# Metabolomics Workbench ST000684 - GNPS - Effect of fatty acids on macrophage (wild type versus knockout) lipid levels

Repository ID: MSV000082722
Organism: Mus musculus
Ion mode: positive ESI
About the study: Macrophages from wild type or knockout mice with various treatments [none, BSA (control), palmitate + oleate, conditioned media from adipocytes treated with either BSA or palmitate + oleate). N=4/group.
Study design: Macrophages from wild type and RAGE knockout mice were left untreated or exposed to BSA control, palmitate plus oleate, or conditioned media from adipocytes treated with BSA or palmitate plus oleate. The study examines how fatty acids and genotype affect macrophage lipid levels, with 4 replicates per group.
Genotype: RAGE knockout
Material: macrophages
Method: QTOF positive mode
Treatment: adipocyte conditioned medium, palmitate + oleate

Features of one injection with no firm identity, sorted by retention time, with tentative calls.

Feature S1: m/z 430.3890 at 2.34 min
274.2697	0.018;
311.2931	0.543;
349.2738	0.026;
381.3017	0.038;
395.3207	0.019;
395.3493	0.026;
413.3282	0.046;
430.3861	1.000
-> Formula candidates: C25H52NO4+, score 0.24. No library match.

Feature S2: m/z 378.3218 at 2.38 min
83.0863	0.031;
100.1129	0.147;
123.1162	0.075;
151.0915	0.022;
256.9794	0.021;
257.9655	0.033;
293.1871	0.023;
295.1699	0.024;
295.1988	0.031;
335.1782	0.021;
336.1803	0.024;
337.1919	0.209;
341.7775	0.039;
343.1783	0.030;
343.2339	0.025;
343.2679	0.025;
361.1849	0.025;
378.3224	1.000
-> Best ion formula, uncertain: C20H44NO5+. This ion alone may not settle the call.

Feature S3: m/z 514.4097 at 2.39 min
97.0662	0.037;
113.0591	0.088 C6H9O2+;
125.0231	0.127 C6H5O3+;
165.0910	0.031 C10H13O2+;
171.0277	0.195 C7H7O5+;
209.0798	0.032 C11H13O4+;
227.0888	0.126;
247.1325	0.077 C15H19O3+;
291.1594	0.032;
329.2096	0.035;
435.3808	0.049 C28H51O3+ (CH5NO3 lost);
441.3149	0.029;
441.3329	0.050;
451.3794	0.028 C28H51O4+ (CH5NO2 lost);
479.3684	0.234;
496.4400	0.034;
497.3812	0.427 C29H53O6+ (NH3 lost);
514.4072	1.000 C29H56NO6+ (precursor)
-> C29H56NO6+; most likely C29H52O6 as [M+NH4]+. No structure assigned. Confidence 0.84.

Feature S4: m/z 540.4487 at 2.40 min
89.0609	0.030;
133.0864	0.053;
177.1095	0.027;
221.1327	0.011;
262.1123	0.010;
283.1727	0.015;
285.2822	0.012;
327.2006	0.156 C14H31O8+;
329.3034	0.016;
480.1993	0.098;
481.3169	0.008;
482.3112	0.020;
505.3776	0.012;
523.2659	0.009;
523.3798	0.015;
523.4209	0.235 C28H59O8+ (NH3 lost);
523.4616	0.010;
540.4470	1.000 C28H62NO8+ (precursor)
-> Tentatively CCCCCCCCCCCCCCOCCOCCOCCOCCOCCOCCOCCO or a related isomer (C28H58O8, [M+NH4]+). Class: Organooxygen compounds. This scan alone may not settle the call. Confidence 0.55.
Candidates for C28H58O8 [M+NH4]+, with the chance of each: CCCCCCCCCCCCCCOCCOCCOCCOCCOCCOCCOCCO: 0.55; other: 0.45

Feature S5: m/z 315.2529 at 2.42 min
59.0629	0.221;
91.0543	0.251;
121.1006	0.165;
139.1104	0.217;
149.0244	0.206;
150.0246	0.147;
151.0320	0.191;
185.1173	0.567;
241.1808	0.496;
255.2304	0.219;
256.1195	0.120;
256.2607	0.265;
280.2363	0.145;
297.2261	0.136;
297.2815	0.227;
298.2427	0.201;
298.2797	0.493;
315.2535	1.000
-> Tentatively Dibutyl sebacate, CCCCOC(=O)CCCCCCCCC(=O)OCCCC or a related isomer (C18H34O4, [M+H]+).

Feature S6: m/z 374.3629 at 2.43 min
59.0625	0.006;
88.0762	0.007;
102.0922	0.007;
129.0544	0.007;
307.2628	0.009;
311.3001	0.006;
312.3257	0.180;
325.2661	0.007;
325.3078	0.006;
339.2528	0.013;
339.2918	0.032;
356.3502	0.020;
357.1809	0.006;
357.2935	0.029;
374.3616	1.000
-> Formula candidates: C22H48NO3+, score 0.89. Top candidate: [M+H]+ of C22H47NO3. Under C22H48NO3+: main product ions: 356.3502 C22H46NO2+, 312.3257 C20H42NO+. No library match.

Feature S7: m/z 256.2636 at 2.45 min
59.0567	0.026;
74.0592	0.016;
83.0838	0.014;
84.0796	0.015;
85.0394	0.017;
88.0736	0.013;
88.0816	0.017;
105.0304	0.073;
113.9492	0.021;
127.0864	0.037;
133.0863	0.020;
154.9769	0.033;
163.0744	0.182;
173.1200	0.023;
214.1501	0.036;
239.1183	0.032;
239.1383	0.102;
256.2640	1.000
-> Best ion formula, uncertain: C16H34NO+.

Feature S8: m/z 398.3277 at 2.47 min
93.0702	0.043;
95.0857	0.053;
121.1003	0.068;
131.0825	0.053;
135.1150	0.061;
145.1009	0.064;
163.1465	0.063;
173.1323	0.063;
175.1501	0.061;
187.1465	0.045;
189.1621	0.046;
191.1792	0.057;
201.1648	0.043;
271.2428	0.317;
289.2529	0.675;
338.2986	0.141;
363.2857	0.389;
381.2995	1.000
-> Mass differences fit NH3 to 381.2995. Small ions: 173.1323 C13H17+, 145.1009 C11H13+, 121.1003 C9H13+, 95.0857 C7H11+. No formula scored well. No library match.

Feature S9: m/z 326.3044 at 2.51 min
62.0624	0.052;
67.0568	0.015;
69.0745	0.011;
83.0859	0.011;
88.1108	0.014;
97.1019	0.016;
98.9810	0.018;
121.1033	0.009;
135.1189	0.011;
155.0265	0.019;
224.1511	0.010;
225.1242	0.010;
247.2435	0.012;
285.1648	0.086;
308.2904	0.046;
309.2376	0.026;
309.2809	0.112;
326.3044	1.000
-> Best ion formula, uncertain: C20H40NO2+.

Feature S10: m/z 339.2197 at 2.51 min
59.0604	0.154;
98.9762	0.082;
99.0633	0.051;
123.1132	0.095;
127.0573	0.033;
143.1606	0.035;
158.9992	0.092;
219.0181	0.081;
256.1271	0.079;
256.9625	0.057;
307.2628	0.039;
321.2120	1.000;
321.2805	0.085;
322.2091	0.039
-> Small ions: 59.0604 C2H7N2+. Formula candidates: C17H31N4OS+, score 0.14. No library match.

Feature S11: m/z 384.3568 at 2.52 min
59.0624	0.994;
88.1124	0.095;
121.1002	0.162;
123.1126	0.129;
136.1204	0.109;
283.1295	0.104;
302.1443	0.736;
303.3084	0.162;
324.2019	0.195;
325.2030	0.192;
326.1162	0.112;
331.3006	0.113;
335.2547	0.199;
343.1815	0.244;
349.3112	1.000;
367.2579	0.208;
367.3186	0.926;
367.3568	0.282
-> Best ion formula, uncertain: C22H46N3O2+. This scan alone may not settle the call.

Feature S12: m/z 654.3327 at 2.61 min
525.1796	0.077 C25H35O8P2+;
581.2409	0.375 C29H43O8P2+ (C4H11N lost);
637.3049	1.000 C33H51O8P2+ (NH3 lost);
654.3299	0.264 C33H54NO8P2+ (precursor)
-> [M+NH4]+ of C33H50O8P2; best candidate, uncertain: CC(C)(C)c1ccc(OP2(=O)OCC3(CO2)COP(=O)(Oc2ccc(C(C)(C)C)cc2C(C)(C)C)OC3)c(C(C)(C)C)c1. Confidence 0.63.
Candidates for C33H50O8P2 [M+NH4]+, with the chance of each: CC(C)(C)c1ccc(OP2(=O)OCC3(CO2)COP(=O)(Oc2ccc(C(C)(C)C)cc2C(C)(C)C)OC3)c(C(C)(C)C)c1: 0.63; other: 0.37

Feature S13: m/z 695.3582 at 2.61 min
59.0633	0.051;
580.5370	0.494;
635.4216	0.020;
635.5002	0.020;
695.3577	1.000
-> Best ion formula, uncertain: C35H57N2O8P2+. This ion alone may not settle the call.

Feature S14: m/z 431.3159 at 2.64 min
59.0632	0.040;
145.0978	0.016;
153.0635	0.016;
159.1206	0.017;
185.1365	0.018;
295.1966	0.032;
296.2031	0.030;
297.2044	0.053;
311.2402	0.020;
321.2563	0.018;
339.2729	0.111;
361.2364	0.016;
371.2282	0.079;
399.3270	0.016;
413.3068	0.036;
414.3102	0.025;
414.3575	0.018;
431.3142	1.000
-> Best ion formula, uncertain: C27H43O4+.

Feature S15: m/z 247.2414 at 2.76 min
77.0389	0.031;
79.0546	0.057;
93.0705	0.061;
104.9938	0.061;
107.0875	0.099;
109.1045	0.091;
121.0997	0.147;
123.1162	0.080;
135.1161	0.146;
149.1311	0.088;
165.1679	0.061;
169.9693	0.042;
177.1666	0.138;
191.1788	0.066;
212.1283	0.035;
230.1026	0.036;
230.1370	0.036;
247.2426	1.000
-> Ion formula C18H31+; adduct and structure open. May be an in-source fragment.

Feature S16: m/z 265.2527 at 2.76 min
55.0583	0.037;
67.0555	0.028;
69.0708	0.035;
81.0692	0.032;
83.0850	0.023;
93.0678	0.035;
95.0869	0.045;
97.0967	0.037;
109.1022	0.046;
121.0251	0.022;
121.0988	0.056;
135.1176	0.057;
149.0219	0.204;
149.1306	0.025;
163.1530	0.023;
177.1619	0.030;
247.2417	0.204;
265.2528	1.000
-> Ion formula C18H33O+; adduct and structure open. This ion alone may not settle the call.

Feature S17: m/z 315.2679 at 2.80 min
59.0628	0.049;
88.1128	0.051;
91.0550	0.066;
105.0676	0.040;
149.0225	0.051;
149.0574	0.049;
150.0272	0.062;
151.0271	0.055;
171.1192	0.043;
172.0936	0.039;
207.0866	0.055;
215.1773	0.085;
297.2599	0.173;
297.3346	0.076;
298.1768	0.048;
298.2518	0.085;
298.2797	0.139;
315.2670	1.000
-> Best ion formula, uncertain: C22H35O+. This scan alone may not settle the call.

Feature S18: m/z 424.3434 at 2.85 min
119.0843	0.038;
121.1001	0.055 C9H13+;
123.1160	0.043 C9H15+;
131.0851	0.039;
133.1001	0.053 C10H13+;
135.1158	0.039;
185.1319	0.039;
203.1790	0.061 C15H23+;
217.1949	0.055 C16H25+;
239.1467	0.041;
297.2582	0.184 C22H33+;
315.2675	0.417 C22H35O+;
333.2769	0.058 C22H37O2+ (C3H9NO2 lost);
351.3466	0.044;
389.3073	0.149;
407.3166	1.000 C25H43O4+ (NH3 lost);
407.4101	0.073;
424.3435	0.461 C25H46NO4+ (precursor)
-> C25H46NO4+; most likely C25H42O4 as [M+NH4]+. No structure assigned. Class: Glycerolipids. Confidence 0.98.

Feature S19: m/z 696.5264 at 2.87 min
309.2777	0.311 C20H37O2+;
581.5399	0.043;
679.5031	0.124;
696.5233	1.000 C36H74NO11+ (precursor)
-> Tentatively CCCCCCCCC=CCCCCCCCC(=O)OCCOCCOCCOCCOCCOCCOCCOCCOCCO or a related isomer (C36H70O11, [M+NH4]+). This scan alone may not settle the call. Confidence 0.58.
Candidates for C36H70O11 [M+NH4]+, with the chance of each: CCCCCCCCC=CCCCCCCCC(=O)OCCOCCOCCOCCOCCOCCOCCOCCOCCO: 0.58; other: 0.42

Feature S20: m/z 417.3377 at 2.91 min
145.1013	0.026 C11H13+;
173.0947	0.033;
191.1064	0.046 C12H15O2+;
241.1920	0.035;
269.1900	0.025;
273.1853	0.024 C18H25O2+;
299.2760	0.033;
335.1263	0.046;
353.3209	0.172 C26H41+ (CH2O2 + H2O lost);
354.3420	0.025;
363.3036	0.051 C27H39+ (3 H2O lost);
371.3310	0.069 C26H43O+ (CH2O2 lost);
381.3166	0.219 C27H41O+ (2 H2O lost);
382.3287	0.030;
399.3251	0.598 C27H43O2+ (H2O lost);
400.3088	0.023;
400.3387	0.033;
417.3353	1.000 C27H45O3+ (precursor)
-> C27H45O3+; most likely C27H44O3 as [M+H]+. No structure assigned. Class: Steroids and steroid derivatives. Confidence 0.80.
Candidates for C27H44O3 [M+H]+, with the chance of each: DHCEO, CC(C)CCCC(C)C1CCC2C3=CC(=O)C4(O)CC(O)CCC4(C)C3CCC21C: 0.06; CC(C)CCCC(C)C1CCC2C3CC(=O)C4CC(=O)C(O)CC4(C)C3CCC12C: 0.06; CC(C)CCCC(C)C1CCC2C3C(=O)C(=O)C4CC(O)CCC4(C)C3CCC12C: 0.06; 2,22,25-trideoxyecdysone, CC(C)CCCC(C)C1CCC2(O)C3=CC(=O)C4CC(O)CCC4(C)C3CCC12C: 0.05; other: 0.77

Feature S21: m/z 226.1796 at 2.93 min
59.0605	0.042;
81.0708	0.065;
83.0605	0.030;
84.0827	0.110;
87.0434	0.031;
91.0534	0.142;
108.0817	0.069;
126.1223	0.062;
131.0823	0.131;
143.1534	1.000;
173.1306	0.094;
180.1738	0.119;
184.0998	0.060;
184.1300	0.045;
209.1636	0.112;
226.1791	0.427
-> Ion formula C13H24NO2+; adduct and structure open. This scan alone may not settle the call.

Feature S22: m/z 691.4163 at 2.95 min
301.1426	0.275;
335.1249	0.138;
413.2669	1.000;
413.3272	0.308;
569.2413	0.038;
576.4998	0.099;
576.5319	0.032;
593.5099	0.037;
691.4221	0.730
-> Formula candidates: C37H59N2O10+, score 0.14; C40H60NaO8+, score 0.08. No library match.

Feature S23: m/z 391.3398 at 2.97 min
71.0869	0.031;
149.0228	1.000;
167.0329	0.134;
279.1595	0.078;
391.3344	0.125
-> No formula scored well. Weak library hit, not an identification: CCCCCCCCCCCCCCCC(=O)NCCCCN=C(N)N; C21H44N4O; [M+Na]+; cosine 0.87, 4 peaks.

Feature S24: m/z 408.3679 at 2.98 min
133.0846	0.036;
149.0224	0.226;
149.0795	0.037;
167.0339	0.039;
167.0903	0.041 C6H15O5+;
195.1223	0.099 C8H19O5+;
221.1742	0.182 C11H25O4+;
250.1763	0.243;
266.1723	0.084;
362.3053	0.082;
391.2873	0.107;
391.3407	1.000 C22H47O5+ (NH3 lost);
406.2980	0.052;
408.3680	0.254 C22H50NO5+ (precursor)
-> Best ion formula, uncertain: C22H50NO5+. Confidence 0.66.
Candidates for C22H46O5 [M+NH4]+, with the chance of each: 2-[2-[2-(2-tetradecoxyethoxy)ethoxy]ethoxy]ethanol, CCCCCCCCCCCCCCOCCOCCOCCOCCO: 0.21; CC(C)CCCC(C)CCCC(C)CCCOCC(O)COCC(O)CO: 0.14; 3-(3-hexadecoxy-2-hydroxypropoxy)propane-1,2-diol, CCCCCCCCCCCCCCCCOCC(O)COCC(O)CO: 0.03; other: 0.62

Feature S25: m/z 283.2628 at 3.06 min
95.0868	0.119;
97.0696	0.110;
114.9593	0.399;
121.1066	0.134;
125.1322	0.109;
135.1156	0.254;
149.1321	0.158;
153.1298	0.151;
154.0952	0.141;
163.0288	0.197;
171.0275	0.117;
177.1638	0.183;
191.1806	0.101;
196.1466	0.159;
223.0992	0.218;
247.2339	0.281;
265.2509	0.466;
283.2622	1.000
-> Ion formula C18H35O2+; adduct and structure open.
